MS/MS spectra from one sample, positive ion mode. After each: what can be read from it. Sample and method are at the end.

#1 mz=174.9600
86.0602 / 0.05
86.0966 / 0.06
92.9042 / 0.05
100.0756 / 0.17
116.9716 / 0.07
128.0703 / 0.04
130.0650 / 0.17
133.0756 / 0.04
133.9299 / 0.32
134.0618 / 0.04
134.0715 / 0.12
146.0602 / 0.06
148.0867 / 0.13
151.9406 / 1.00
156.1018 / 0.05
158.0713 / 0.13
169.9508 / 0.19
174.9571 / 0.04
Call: Likely inorganic or metal-containing ion. A better scan would help confirm this. Confidence 0.73. tR 546 s.

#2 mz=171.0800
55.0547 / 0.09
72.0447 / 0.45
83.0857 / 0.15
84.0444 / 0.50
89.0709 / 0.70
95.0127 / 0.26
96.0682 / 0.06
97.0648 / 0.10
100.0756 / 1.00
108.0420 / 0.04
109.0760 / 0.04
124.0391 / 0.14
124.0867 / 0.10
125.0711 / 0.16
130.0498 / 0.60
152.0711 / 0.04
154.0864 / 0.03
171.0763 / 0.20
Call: Small ions: 97.0648 C6H9O+, 83.0857 C6H11+, 55.0547 C4H7+. Formula: undetermined. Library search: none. tR 527 s.

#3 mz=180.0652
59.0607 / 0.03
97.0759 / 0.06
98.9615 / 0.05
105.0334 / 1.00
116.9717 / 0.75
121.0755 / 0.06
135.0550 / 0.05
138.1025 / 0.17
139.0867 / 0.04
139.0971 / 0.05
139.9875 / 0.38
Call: Composition C9H10NO3+; not identified further. tR 584 s.

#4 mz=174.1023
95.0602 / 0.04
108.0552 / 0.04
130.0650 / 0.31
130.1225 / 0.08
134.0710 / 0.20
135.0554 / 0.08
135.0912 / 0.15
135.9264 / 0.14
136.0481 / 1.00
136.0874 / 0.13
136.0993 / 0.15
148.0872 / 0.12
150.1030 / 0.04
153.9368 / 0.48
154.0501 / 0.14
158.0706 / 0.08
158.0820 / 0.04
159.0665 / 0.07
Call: Ion formula probably C10H12N3+. This spectrum alone may not be enough to confirm it. Much of the strong signal is not assigned to this ion. tR 551 s.

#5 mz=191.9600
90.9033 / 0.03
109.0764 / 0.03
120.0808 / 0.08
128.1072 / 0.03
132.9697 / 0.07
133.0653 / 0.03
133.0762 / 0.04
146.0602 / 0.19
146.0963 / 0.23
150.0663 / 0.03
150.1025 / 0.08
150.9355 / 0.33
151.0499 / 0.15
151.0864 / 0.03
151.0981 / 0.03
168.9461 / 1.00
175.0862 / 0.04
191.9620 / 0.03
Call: Formula: undetermined. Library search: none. tR 535 s.

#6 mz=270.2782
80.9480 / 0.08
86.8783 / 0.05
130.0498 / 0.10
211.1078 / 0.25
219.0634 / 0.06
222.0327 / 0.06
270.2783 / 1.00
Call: Composition C17H36NO+; not identified further. A better scan would help confirm this. tR 468 s.

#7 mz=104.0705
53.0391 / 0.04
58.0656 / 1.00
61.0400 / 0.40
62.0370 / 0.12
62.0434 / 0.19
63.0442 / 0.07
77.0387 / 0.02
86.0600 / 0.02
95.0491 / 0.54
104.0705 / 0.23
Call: C4H10NO2+; most likely C4H9NO2 as [M+H]+. No structure assigned. tR 524 s.

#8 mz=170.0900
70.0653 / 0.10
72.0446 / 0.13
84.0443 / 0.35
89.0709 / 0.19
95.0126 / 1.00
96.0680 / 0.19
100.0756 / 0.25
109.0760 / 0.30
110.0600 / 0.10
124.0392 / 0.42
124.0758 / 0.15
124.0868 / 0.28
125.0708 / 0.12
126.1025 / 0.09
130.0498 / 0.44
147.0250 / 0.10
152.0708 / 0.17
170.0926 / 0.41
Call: C7H12N3O2+; most likely C7H11N3O2 as [M+H]+. No structure assigned. Confidence 0.87. tR 459 s.
Assigned peaks: 170.0926 C7H12N3O2+ precursor; 126.1025 C6H12N3+; 125.0708 C6H9N2O+; 124.0868 C6H10N3+; 124.0392 C6H6NO2+; 110.0600 C6H8NO+; 109.0760 C6H9N2+; 100.0756 C5H10NO+; 95.0126 C5H3O2+; 89.0709 C3H9N2O+; 84.0443 C4H6NO+; 72.0446 C3H6NO+; 70.0653 C4H8N+

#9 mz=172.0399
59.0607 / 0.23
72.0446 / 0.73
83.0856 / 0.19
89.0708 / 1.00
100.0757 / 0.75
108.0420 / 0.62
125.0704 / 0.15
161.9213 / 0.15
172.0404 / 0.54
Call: Formula: undetermined. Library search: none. tR 576 s.

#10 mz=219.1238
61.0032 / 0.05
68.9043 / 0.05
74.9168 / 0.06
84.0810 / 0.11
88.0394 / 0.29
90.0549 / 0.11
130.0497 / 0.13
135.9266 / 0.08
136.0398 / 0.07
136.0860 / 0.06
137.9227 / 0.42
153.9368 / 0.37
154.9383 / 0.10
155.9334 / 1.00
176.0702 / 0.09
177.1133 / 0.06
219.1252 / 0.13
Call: Small ions: 136.0860 C7H10N3+, 84.0810 C5H10N+. Formula: undetermined. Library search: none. tR 522 s.

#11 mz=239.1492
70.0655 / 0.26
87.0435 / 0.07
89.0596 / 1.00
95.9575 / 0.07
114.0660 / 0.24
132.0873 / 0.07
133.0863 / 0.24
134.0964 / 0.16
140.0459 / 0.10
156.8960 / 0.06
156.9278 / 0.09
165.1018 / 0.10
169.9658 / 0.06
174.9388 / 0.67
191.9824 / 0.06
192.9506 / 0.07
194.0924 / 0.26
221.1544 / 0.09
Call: Losses from the precursor: C2H7N to 194.0924. Small ions: 134.0964 C9H12N+, 133.0863 C6H13O3+, 114.0660 C4H8N3O+, 89.0596 C4H9O2+, 70.0655 C4H8N+. Possible markers: 133.0863 (polyethylene glycol unit), 89.0596 (polyethylene glycol unit), 70.0655 (proline immonium). Formula: undetermined. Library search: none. tR 519 s.

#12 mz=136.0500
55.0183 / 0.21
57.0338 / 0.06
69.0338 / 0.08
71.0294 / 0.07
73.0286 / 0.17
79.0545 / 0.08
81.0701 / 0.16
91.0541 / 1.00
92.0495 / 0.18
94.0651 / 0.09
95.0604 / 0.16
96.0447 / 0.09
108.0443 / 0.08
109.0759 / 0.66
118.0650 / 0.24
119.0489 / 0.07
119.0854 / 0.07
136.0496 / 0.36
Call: Small ions: 108.0443 C6H6NO+, 92.0495 C6H6N+, 91.0541 C7H7+, 81.0701 C6H9+, 73.0286 C3H5O2+, 69.0338 C4H5O+, 57.0338 C3H5O+, 55.0183 C3H3O+. Possible markers: 91.0541 (benzyl or tropylium). Formula: undetermined. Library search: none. tR 436 s.

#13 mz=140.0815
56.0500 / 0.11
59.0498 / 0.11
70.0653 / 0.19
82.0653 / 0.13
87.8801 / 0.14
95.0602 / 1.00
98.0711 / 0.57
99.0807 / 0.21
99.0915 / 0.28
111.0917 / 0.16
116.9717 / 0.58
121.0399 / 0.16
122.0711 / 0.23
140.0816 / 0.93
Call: C6H10N3O+; most likely C6H9N3O as [M+H]+. No structure assigned. Confidence 0.75. tR 671 s.
Assigned peaks: 140.0816 C6H10N3O+ precursor; 122.0711 C6H8N3+; 98.0711 C4H8N3+; 95.0602 C5H7N2+; 82.0653 C5H8N+; 70.0653 C4H8N+; 59.0498 C3H7O+; 56.0500 C3H6N+

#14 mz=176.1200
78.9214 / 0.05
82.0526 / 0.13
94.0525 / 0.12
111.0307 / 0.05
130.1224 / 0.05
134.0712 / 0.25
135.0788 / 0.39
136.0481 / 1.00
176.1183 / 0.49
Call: C10H14N3+; most likely C10H13N3 as [M+H]+. No structure assigned. tR 616 s.

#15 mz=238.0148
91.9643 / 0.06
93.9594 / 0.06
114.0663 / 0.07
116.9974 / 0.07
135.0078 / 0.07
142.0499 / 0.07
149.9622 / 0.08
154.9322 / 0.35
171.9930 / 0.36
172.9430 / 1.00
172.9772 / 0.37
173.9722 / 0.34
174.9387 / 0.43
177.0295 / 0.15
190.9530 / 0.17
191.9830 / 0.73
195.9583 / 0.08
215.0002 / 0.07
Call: Likely inorganic or metal-containing ion. Confidence 0.80. tR 478 s.

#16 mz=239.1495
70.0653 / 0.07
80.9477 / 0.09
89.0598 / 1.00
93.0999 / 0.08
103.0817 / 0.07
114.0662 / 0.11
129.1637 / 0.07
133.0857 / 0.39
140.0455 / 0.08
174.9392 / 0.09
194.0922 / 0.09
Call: Tentatively pentaethylene glycol, OCCOCCOCCOCCOCCO (C10H22O6, [M+H]+). A better scan would help confirm this. Confidence 0.68. tR 550 s.
Ranked candidates for C10H22O6 [M+H]+: pentaethylene glycol, OCCOCCOCCOCCOCCO, p=68%; something else, p=32%
Assigned peaks: 133.0857 C6H13O3+; 89.0598 C4H9O2+

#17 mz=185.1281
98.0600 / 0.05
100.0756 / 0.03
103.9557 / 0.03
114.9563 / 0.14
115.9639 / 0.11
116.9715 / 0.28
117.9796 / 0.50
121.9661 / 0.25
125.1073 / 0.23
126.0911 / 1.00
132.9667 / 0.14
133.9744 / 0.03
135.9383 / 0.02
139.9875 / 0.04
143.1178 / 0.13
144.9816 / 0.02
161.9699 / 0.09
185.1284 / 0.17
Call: Tentatively N-[3-(2-oxopyrrolidin-1-yl)propyl]acetamide, CC(=O)NCCCN1CCCC1=O (C9H16N2O2, [M+H]+). tR 625 s.

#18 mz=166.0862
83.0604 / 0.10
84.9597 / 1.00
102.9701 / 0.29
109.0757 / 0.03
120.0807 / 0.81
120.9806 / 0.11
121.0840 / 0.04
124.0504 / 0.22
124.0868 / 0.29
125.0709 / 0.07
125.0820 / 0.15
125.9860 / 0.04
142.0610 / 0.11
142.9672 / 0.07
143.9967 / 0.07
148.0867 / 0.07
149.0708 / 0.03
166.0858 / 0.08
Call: [M+H]+ of C9H11NO2, probably Phenylalanine, NC(Cc1ccccc1)C(=O)O. tR 422 s.

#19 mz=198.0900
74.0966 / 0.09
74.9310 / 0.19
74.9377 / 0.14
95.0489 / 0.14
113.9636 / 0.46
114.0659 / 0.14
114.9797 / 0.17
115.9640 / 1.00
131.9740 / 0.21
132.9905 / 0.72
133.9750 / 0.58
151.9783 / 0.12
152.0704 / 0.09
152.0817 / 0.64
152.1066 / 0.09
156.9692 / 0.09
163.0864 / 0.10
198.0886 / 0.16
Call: Small ions: 74.0966 C4H12N+. Formula: undetermined. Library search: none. tR 437 s.

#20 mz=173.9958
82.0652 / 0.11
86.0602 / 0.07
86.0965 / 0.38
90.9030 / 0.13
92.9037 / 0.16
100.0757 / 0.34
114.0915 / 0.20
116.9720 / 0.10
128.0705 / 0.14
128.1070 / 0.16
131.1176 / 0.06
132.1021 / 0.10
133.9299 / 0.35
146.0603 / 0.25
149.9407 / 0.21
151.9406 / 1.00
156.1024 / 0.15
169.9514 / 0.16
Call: Formula: undetermined. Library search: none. tR 520 s.

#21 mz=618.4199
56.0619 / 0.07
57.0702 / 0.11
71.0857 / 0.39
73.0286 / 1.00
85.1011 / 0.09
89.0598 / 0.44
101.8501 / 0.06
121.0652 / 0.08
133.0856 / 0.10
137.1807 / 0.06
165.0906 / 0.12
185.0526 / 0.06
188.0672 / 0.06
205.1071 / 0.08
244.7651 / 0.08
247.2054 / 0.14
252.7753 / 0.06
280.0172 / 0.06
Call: C32H60NO10+; most likely C32H56O10 as [M+NH4]+. No structure assigned. Confidence 0.84. tR 433 s.
Ranked candidates for C32H56O10 [M+NH4]+: CCCCCCCCCc1ccc(OCCOCCOCCOCCOCCOCCOCCOCCOC=O)cc1 (in silico), p=16%; CCCCCCCCCc1ccc(OCCOCCOCCOCCOCCOCCOCCOCCC(=O)O)cc1, p=12%; CCCCCCCCCc1ccc(OCCOCCOCCOCCOCCOCCOCCOCC(=O)OC)cc1, p=5%; something else, p=67%
Assigned peaks: 247.2054 C17H27O+; 205.1071 C9H17O5+; 165.0906 C10H13O2+; 133.0856 C6H13O3+; 121.0652 C8H9O+; 89.0598 C4H9O2+; 85.1011 C6H13+; 73.0286 C3H5O2+; 71.0857 C5H11+; 57.0702 C4H9+

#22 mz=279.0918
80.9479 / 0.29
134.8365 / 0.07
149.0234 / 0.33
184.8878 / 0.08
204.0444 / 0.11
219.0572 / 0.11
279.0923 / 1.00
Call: Composition C18H16OP+; not identified further. tR 518 s.

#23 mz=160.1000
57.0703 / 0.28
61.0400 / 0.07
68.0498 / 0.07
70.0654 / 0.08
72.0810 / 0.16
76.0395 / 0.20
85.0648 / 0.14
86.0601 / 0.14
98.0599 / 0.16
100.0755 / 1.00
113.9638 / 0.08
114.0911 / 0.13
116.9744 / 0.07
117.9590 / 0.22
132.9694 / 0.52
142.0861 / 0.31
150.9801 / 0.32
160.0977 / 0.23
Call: Formula: undetermined. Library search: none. tR 441 s.

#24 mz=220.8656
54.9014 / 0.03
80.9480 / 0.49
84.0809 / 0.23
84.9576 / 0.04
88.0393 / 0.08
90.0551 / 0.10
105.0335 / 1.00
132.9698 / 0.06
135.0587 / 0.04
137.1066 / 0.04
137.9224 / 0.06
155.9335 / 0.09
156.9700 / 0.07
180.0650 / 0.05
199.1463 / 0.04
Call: Formula: undetermined. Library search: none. tR 553 s.

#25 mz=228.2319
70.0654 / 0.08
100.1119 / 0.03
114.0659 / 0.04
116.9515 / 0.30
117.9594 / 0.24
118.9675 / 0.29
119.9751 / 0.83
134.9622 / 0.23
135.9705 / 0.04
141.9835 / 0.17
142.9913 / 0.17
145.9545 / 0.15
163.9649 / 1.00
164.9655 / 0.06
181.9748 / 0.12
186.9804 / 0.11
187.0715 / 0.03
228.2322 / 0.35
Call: Likely inorganic or metal-containing ion. Confidence 0.80. tR 509 s.

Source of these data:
Source: Homo sapiens
Mass spectrometer: Q Exactive
Preparation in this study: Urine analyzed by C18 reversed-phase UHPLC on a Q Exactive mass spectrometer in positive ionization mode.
Sample: method: C18 RP-UHPLC positive mode, Q Exactive; clinical group: type 1 diabetes; material: urine
Project: SEED Grants - - Urine
Repository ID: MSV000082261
